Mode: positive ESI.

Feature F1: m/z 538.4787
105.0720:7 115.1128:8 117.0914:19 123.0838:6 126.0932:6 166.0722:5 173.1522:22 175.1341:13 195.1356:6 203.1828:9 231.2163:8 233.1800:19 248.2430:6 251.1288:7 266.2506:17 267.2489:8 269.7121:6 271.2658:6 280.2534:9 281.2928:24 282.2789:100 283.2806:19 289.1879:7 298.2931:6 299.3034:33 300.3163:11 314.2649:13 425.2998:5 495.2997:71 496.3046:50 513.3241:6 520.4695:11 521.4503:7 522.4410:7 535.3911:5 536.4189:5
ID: Tentative composition C33H64NO4+. This scan alone may not settle the call. RT 8.4 min.

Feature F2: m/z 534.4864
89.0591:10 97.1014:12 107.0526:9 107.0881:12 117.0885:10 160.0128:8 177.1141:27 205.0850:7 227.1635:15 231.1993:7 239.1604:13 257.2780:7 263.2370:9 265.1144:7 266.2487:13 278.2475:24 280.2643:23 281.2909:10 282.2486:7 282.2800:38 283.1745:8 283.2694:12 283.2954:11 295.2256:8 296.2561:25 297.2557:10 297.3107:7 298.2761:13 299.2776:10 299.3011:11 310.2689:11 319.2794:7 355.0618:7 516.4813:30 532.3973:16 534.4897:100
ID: Tentative composition C34H64NO3+. RT 8.6 min.

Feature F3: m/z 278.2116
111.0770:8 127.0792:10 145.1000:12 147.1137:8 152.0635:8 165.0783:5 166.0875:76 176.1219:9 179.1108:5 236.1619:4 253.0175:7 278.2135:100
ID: Composition C17H28NO2+; not identified further. This scan alone may not settle the call. RT 8.8 min.

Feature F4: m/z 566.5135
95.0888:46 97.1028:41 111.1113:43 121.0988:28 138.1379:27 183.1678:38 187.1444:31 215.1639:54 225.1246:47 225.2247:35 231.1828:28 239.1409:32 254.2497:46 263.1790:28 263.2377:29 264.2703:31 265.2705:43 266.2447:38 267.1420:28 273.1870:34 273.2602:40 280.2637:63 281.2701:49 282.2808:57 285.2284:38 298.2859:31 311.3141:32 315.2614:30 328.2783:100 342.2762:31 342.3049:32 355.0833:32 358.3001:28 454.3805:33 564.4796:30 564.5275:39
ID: Ranked ion formulas (unconfirmed): C35H68NO4+ 0.63. Top candidate: [M+H]+ of C35H67NO4. Under C35H68NO4+: peaks explained: 282.2808 C18H36NO+, 280.2637 C18H34NO+, 264.2703 C18H34N+, 263.2377 C18H31O+, 215.1639 C12H23O3+. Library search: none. RT 8.9 min.

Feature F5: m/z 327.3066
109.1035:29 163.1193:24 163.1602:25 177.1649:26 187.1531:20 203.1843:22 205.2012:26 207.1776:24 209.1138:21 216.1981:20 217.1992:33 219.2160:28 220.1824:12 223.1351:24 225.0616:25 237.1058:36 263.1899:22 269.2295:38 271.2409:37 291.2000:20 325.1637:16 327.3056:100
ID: Tentative composition C24H39+. Possibly formed in the source. Some main peaks are unassigned, so the spectrum may be mixed. RT 9.2 min.

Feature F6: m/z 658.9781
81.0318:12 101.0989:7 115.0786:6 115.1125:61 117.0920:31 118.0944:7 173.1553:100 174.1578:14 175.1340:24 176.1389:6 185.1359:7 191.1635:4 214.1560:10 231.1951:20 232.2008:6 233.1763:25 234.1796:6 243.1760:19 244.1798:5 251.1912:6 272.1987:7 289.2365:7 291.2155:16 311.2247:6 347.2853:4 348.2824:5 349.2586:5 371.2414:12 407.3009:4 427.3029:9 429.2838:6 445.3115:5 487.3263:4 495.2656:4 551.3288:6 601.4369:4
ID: Fragments with one fitting formula: 117.0920 C6H13O2+, 115.1125 C7H15O+. No formula scored well. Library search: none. RT 9.3 min.

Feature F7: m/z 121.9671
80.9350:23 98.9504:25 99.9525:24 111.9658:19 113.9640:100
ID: Likely inorganic or metal-containing ion. RT 10.0 min.

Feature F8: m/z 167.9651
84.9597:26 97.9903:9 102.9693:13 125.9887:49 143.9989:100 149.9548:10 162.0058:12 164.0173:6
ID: Likely inorganic or metal-containing ion. This scan alone may not settle the call. RT 10.0 min.

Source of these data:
Organism or sample type: Homo sapiens
MS platform: maXis
Preparation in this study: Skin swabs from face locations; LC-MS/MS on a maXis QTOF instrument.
Run details: material: facial skin swab; time: day 14, 0 hours after use; treatment: Colgate facial cleanser
Dataset: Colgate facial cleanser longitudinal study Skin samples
